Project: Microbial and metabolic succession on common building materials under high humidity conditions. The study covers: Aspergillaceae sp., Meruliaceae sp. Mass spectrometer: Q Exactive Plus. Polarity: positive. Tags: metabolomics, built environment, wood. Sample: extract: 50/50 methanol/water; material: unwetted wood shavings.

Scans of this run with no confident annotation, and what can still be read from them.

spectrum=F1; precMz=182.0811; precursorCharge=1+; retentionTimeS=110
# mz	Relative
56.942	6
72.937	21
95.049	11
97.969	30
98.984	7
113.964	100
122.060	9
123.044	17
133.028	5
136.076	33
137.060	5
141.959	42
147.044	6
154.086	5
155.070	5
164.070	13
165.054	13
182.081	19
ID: Mass differences fit NH3 to 165.054, H2O to 164.070, CH2O2 to 136.076. The ion is C9H12NO3+. Some main peaks are unassigned, so the spectrum may be mixed.

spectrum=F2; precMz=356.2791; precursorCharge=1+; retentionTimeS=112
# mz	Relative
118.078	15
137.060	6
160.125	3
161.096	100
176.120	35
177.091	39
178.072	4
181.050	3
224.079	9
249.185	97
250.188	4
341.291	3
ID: Tentatively 1,4-bis(2-tert-butylperoxypropan-2-yl)benzene, CC(C)(C)OOC(C)(C)c1ccc(C(C)(C)OOC(C)(C)C)cc1 (C20H34O4, [M+NH4]+). Confidence 0.56.
Chance of each structure for C20H34O4 [M+NH4]+: 0.56 1,4-bis(2-tert-butylperoxypropan-2-yl)benzene, CC(C)(C)OOC(C)(C)c1ccc(C(C)(C)OOC(C)(C)C)cc1 | 0.44 other

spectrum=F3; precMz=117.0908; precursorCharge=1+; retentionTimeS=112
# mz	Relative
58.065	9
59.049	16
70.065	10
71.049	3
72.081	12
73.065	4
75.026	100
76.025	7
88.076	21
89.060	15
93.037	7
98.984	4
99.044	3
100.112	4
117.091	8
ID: Mass differences fit C2H4 to 89.060. The ion is C6H13O2+. This scan alone may not settle the call. Some main peaks are unassigned, so the spectrum may be mixed.

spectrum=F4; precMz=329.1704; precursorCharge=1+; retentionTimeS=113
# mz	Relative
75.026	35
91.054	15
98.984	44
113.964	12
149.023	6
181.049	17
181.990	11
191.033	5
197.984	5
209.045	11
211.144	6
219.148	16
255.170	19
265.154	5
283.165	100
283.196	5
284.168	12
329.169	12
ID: Mass differences fit CH2O2 to 283.165, C2H2O3 to 255.170. Small ions: 91.054 C7H7+.

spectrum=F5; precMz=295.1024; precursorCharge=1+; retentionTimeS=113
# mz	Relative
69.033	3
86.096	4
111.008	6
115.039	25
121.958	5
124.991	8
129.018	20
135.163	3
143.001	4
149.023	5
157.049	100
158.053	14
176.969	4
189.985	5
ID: Mass differences fit C6H12O6 to 115.039. Best ion formula, uncertain: C11H19O9+. Confidence 0.57.

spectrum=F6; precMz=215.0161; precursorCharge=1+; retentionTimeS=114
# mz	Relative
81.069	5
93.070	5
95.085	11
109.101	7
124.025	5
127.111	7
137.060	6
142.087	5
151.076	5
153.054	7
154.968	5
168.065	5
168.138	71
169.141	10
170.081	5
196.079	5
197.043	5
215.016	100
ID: Best ion formula, uncertain: C6H8NaO7+. Another ion of the same compound would help confirm this.

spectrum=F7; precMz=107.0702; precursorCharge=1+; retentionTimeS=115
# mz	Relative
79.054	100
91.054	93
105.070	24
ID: C4H11O3+; most likely C4H10O3 as [M+H]+. No structure assigned. Some main peaks are unassigned, so the spectrum may be mixed.

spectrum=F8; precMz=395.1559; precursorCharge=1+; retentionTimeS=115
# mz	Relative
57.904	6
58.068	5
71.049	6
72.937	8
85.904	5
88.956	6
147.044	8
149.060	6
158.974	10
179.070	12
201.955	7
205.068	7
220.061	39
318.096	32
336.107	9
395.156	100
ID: Small ions: 71.049 C4H7O+. Tentative formulas, best first: C17H23N4O7+, score 0.18.

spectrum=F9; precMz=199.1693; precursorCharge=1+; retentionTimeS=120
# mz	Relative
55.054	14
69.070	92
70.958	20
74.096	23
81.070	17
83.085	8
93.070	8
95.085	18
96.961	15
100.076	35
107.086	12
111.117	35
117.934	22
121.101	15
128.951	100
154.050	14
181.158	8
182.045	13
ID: The ion is C12H23O2+. Some main peaks are unassigned, so the spectrum may be mixed.

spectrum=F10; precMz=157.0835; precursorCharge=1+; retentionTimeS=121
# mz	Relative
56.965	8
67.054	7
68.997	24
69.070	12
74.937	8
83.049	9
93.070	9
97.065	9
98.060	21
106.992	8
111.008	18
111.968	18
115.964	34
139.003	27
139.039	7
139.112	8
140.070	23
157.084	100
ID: Best ion formula, uncertain: C6H14NaO3+. This scan alone may not settle the call. Some main peaks are unassigned, so the spectrum may be mixed.

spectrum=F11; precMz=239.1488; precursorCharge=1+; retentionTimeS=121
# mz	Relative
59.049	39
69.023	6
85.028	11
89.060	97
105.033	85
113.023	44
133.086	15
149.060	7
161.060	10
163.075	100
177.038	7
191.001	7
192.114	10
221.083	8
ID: The ion is C10H23O6+. Confidence 0.97.

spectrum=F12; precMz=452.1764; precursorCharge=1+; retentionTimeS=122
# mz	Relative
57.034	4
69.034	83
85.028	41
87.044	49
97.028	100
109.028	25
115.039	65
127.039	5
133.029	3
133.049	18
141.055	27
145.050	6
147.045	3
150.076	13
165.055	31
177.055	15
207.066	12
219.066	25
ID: [M+NH4]+ of C18H26O12; a weak lead is COc1cc(OC2OC(COC3OCC(O)(CO)C3O)C(O)C(O)C2O)ccc1O or something close to it. Confidence 0.52.
Chance of each structure for C18H26O12 [M+NH4]+: 0.32 COc1cc(OC2OC(COC3OCC(O)(CO)C3O)C(O)C(O)C2O)ccc1O | 0.05 COc1cc(OC2OC(CO)C(O)C(O)C2OC2OCC(O)(CO)C2O)ccc1O | 0.63 other

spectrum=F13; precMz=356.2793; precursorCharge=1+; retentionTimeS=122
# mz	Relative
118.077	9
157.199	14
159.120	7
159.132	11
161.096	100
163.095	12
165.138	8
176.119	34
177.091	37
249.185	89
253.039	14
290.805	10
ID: Best ion formula, uncertain: C20H38NO4+. Confidence 0.58.
Chance of each structure for C20H34O4 [M+NH4]+: 0.27 1,4-bis(2-tert-butylperoxypropan-2-yl)benzene, CC(C)(C)OOC(C)(C)c1ccc(C(C)(C)OOC(C)(C)C)cc1 | 0.73 other

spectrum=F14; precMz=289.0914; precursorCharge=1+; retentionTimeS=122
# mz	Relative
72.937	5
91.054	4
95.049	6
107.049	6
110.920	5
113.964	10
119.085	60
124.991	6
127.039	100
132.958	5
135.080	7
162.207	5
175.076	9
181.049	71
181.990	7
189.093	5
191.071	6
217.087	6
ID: Mass differences fit C6H10O5 to 127.039. Best ion formula, uncertain: C12H17O8+. Confidence 0.86.

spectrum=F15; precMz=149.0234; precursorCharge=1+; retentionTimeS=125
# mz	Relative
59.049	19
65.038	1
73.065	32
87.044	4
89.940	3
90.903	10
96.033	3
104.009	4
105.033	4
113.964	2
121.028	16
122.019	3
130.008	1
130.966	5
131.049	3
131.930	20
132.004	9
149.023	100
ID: Mass differences fit CO to 121.028, CO2 to 105.033. Best ion formula, uncertain: C8H5O3+. May be an in-source fragment.

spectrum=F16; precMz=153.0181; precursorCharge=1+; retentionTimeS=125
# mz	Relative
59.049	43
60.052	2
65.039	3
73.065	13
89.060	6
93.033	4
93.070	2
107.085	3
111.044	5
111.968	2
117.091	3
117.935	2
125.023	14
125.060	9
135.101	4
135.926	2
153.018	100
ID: Mass differences fit CO to 125.023. Best ion formula, uncertain: C7H5O4+.

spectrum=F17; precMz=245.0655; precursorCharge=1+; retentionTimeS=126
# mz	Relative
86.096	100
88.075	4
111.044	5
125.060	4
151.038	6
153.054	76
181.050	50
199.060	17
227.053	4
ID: Mass differences fit CH2O2 to 199.060, CH2O2 + H2O to 181.050. Small ions: 153.054 C8H9O3+, 111.044 C6H7O2+.

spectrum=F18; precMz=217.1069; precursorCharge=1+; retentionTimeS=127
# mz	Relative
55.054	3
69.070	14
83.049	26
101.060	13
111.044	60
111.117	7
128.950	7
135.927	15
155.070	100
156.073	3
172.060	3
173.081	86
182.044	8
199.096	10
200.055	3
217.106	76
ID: Mass differences fit H2O to 199.096. Tentatively Lactone G (AA-DEG), O=C1CCCCC(=O)OCCOCCO1 (C10H16O5, [M+H]+). Confidence 0.61.
Chance of each structure for C10H16O5 [M+H]+: 0.61 Lactone G (AA-DEG), O=C1CCCCC(=O)OCCOCCO1 | 0.39 other

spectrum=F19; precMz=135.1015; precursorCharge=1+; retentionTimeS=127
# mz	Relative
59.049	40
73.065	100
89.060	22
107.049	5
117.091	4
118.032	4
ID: Mass differences fit C2H6O to 89.060. [M+H]+ of C6H14O3, probably 2-(2-Ethoxyethoxy)ethanol, CCOCCOCCO. Confidence 0.80.
Chance of each structure for C6H14O3 [M+H]+: 0.80 2-(2-Ethoxyethoxy)ethanol, CCOCCOCCO | 0.20 other

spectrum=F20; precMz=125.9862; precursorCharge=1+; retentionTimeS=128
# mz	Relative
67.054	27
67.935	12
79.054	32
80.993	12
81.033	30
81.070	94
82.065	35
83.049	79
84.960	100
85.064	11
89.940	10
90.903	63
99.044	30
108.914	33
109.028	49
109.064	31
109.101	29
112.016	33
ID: No confident match or formula.

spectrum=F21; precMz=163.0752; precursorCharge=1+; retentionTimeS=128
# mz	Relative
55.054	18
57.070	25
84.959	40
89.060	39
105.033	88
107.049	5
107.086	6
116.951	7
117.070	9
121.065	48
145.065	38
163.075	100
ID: Mass differences fit H2O to 145.065, C2H2O to 121.065, CH2O2 to 117.070. C10H11O2+; most likely C10H10O2 as [M+H]+. No structure assigned. Confidence 0.79.
Chance of each structure for C10H10O2 [M+H]+: 0.17 Benzoylacetone, CC(=O)CC(=O)c1ccccc1 | 0.83 other

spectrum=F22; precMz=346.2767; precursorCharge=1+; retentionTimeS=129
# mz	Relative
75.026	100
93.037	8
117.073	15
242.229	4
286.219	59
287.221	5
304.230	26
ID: Mass differences fit C3H6 to 304.230. Tentative formulas, best first: C19H40NO2S+, score 0.49.

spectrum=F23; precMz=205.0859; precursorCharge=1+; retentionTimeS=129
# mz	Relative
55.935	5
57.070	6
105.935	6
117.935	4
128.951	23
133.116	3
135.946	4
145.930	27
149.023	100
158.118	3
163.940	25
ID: Mass differences fit C4H8 to 149.023. Tentatively Monobutyl phthalate, CCCCOC(=O)c1ccccc1C(=O)O (C12H14O4, [M+H-H2O]+). Confidence 0.58.
Chance of each structure for C12H14O4 [M+H-H2O]+: 0.58 Monobutyl phthalate, CCCCOC(=O)c1ccccc1C(=O)O | 0.42 other

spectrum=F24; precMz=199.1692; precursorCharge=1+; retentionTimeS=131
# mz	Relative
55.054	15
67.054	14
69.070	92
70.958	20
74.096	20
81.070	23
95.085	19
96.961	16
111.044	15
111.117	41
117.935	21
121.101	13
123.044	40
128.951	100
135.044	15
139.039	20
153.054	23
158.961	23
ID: The ion is C12H23O2+. Some main peaks are unassigned, so the spectrum may be mixed.

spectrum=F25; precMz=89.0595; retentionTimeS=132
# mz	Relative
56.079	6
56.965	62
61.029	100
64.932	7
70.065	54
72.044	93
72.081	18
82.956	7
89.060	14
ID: Mass differences fit C2H4 to 61.029. Small ions: 61.029 C2H5O2+.
